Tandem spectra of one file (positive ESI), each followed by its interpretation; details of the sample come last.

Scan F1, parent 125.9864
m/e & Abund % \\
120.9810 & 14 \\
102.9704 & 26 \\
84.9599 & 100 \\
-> Reads as calcium adduct ion (CaC3H4NO2+). RT = 87 s

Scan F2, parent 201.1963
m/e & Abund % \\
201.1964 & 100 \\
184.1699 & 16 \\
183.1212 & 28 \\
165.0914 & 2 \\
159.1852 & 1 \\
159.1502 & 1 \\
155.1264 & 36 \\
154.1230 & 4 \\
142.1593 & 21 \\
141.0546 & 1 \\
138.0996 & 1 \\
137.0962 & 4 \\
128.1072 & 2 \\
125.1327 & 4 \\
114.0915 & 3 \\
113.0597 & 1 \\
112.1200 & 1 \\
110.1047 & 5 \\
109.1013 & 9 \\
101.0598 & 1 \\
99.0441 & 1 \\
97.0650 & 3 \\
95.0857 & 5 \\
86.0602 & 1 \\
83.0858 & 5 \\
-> Likely formula C11H24N2O ([M+H]+, ion C11H25N2O+). RT = 89 s

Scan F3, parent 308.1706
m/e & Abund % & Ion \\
273.0985 & 14 &  \\
253.1663 & 15 &  \\
217.1078 & 15 & C10H17O5+ \\
211.1059 & 19 &  \\
197.1043 & 13 & C10H15NO3+• \\
191.1185 & 11 &  \\
177.0745 & 15 &  \\
171.0654 & 12 &  \\
167.0708 & 13 & C9H11O3+ \\
166.0867 & 9 & C9H12NO2+ \\
165.0543 & 10 & C9H9O3+ \\
161.0924 & 10 &  \\
151.0971 & 13 & C6H15O4+ \\
149.0601 & 11 & C9H9O2+ \\
143.0810 & 10 &  \\
141.1473 & 14 &  \\
140.1441 & 14 & C9H18N+ \\
139.0755 & 16 & C8H11O2+ \\
136.0758 & 90 & C8H10NO+ \\
120.0807 & 100 & C8H10N+ \\
115.0872 & 11 &  \\
110.0710 & 15 &  \\
102.0549 & 10 & C4H8NO2+ \\
101.0599 & 30 & C5H9O2+ \\
89.0596 & 9 & C4H9O2+ \\
88.0394 & 77 & C3H6NO2+ \\
86.0967 & 69 & C5H12N+ \\
84.0447 & 16 & C4H6NO+ \\
-> Tentative composition C13H26NO7+. This scan alone may not settle the call. RT = 91 s

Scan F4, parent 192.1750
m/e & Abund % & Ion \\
192.1748 & 100 & C13H22N+ precursor \\
100.1121 & 37 & C6H14N+ \\
91.0543 & 72 & C7H7+ \\
86.0965 & 6 & C5H12N+ \\
-> [M]+ of C13H22N; a weak lead is Benzyl-triethylammonium, CC[N+](CC)(CC)Cc1ccccc1 or something close to it. RT = 92 s.
Ranked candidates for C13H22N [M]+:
- Benzyl-triethylammonium, CC[N+](CC)(CC)Cc1ccccc1: 47%
- none of these: 53%

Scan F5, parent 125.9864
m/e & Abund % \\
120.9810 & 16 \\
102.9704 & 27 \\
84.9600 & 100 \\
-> Reads as calcium adduct ion (CaC3H4NO2+). RT = 94 s

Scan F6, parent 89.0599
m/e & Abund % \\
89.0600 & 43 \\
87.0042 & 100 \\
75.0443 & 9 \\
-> Tentative composition C4H9O2+. This scan alone may not settle the call. RT = 94 s

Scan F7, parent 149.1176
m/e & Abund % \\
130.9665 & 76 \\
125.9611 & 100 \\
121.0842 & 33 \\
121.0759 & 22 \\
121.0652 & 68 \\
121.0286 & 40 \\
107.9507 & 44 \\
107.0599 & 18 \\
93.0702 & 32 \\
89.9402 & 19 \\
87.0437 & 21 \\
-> Ion formula C7H17O3+; adduct and structure open. This scan alone may not settle the call. RT = 96 s

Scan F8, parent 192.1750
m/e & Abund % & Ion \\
192.1750 & 100 & C13H22N+ precursor \\
100.1122 & 36 & C6H14N+ \\
91.0544 & 72 & C7H7+ \\
86.0966 & 6 & C5H12N+ \\
-> [M]+ of C13H22N; a weak lead is Benzyl-triethylammonium, CC[N+](CC)(CC)Cc1ccccc1 or something close to it. RT = 98 s.
Ranked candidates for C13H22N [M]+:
- Benzyl-triethylammonium, CC[N+](CC)(CC)Cc1ccccc1: 47%
- none of these: 53%

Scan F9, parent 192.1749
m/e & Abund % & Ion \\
192.1750 & 100 & C13H22N+ precursor \\
164.0709 & 9 &  \\
100.1122 & 35 & C6H14N+ \\
91.0544 & 72 & C7H7+ \\
86.0966 & 6 & C5H12N+ \\
-> [M]+ of C13H22N; a weak lead is Benzyl-triethylammonium, CC[N+](CC)(CC)Cc1ccccc1 or something close to it. RT = 103 s.
Ranked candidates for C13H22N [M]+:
- Benzyl-triethylammonium, CC[N+](CC)(CC)Cc1ccccc1: 47%
- none of these: 53%

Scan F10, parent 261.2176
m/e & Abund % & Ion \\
261.2174 & 100 & C13H29N2O3+ precursor \\
244.1908 & 1 & C13H26NO3+ \\
243.2070 & 3 & C13H27N2O2+ \\
226.1806 & 1 & C13H24NO2+ \\
203.1758 & 2 & C10H23N2O2+ \\
199.1807 & 2 & C11H23N2O+ \\
189.0760 & 3 &  \\
186.1492 & 2 & C10H20NO2+ \\
185.1651 & 27 & C10H21N2O+ \\
182.1540 & 1 &  \\
168.1385 & 23 & C10H18NO+ \\
159.1859 & 18 & C9H23N2+ \\
151.1117 & 1 & C10H15O+ \\
143.0705 & 5 & C7H11O3+ \\
142.1593 & 29 & C9H20N+ \\
140.1435 & 1 &  \\
132.0656 & 3 & C5H10NO3+ \\
130.0864 & 1 &  \\
126.0916 & 1 & C7H12NO+ \\
120.0809 & 10 & C8H10N+ \\
118.0500 & 1 & C4H8NO3+ \\
114.0551 & 2 & C5H8NO2+ \\
112.1121 & 1 & C7H14N+ \\
112.0758 & 3 & C6H10NO+ \\
98.0965 & 1 &  \\
97.0650 & 1 & C6H9O+ \\
86.0602 & 3 & C4H8NO+ \\
83.0857 & 5 & C6H11+ \\
-> Likely formula C13H28N2O3 ([M+H]+, ion C13H29N2O3+). RT = 115 s

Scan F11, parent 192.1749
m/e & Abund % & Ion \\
192.1750 & 100 & C13H22N+ precursor \\
146.0603 & 2 &  \\
100.1122 & 37 & C6H14N+ \\
91.0544 & 74 & C7H7+ \\
86.0966 & 6 & C5H12N+ \\
-> [M]+ of C13H22N; a weak lead is Benzyl-triethylammonium, CC[N+](CC)(CC)Cc1ccccc1 or something close to it. Class: Benzene and substituted derivatives. RT = 116 s.
Ranked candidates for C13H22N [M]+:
- Benzyl-triethylammonium, CC[N+](CC)(CC)Cc1ccccc1: 47%
- none of these: 53%

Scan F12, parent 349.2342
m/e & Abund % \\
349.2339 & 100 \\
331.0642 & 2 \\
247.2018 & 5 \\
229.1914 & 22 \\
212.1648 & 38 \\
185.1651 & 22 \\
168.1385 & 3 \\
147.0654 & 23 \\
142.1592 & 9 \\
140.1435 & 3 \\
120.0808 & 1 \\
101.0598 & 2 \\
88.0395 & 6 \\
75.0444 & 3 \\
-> Small ions: 168.1385 C10H18NO+, 142.1592 C9H20N+, 140.1435 C9H18N+, 88.0395 C3H6NO2+, 75.0444 C3H7O2+. Tentative formulas, best first: C16H33N2O6+ (92% of fragment height). RT = 121 s

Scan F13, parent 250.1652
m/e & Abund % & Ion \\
218.0562 & 8 &  \\
204.1024 & 9 &  \\
113.0599 & 100 & C6H9O2+ \\
103.0392 & 19 & C4H7O3+ \\
99.0807 & 5 & C6H11O+ \\
-> Likely formula C11H20O5 ([M+NH4]+, ion C11H24NO5+). RT = 138 s

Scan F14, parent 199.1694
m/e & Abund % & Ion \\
199.1691 & 100 & C12H23O2+ precursor \\
181.1225 & 15 &  \\
163.1480 & 7 & C12H19+ \\
163.1120 & 15 &  \\
145.1015 & 4 &  \\
139.1121 & 5 & C9H15O+ \\
139.0756 & 6 &  \\
135.1170 & 11 & C10H15+ \\
125.0963 & 9 & C8H13O+ \\
123.0805 & 8 &  \\
121.1013 & 30 & C9H13+ \\
113.0598 & 11 & C6H9O2+ \\
111.0807 & 19 & C7H11O+ \\
109.1014 & 9 & C8H13+ \\
107.0857 & 22 & C8H11+ \\
100.0758 & 4 &  \\
99.0806 & 5 & C6H11O+ \\
99.0443 & 5 & C5H7O2+ \\
97.1014 & 25 & C7H13+ \\
97.0650 & 18 & C6H9O+ \\
95.0857 & 22 & C7H11+ \\
95.0493 & 39 & C6H7O+ \\
93.0701 & 15 & C7H9+ \\
85.0650 & 18 & C5H9O+ \\
83.0858 & 21 & C6H11+ \\
83.0495 & 9 & C5H7O+ \\
81.0702 & 31 & C6H9+ \\
79.0545 & 15 & C6H7+ \\
-> Likely formula C12H22O2 ([M+H]+, ion C12H23O2+). RT = 159 s

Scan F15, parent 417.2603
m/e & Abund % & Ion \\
417.2597 & 60 & C20H37N2O7+ precursor \\
327.2278 & 6 & C17H31N2O4+ \\
287.1964 & 32 & C14H27N2O4+ \\
197.1649 & 12 & C11H21N2O+ \\
120.0656 & 8 & C4H10NO3+ \\
113.0597 & 100 & C6H9O2+ \\
-> Tentative composition C20H37N2O7+. Another ion of the same compound would help confirm this. RT = 169 s

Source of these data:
Organism: Homo sapiens
Acquired on: Q Exactive
Study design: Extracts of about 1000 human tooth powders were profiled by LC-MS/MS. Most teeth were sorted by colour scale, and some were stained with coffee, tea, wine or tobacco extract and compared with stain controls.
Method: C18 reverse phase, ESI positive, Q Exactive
Material: tooth powder
Clinical group: no disease reported
Extract: methanol-water (1:1)
Data set: phase2 1000 teeth
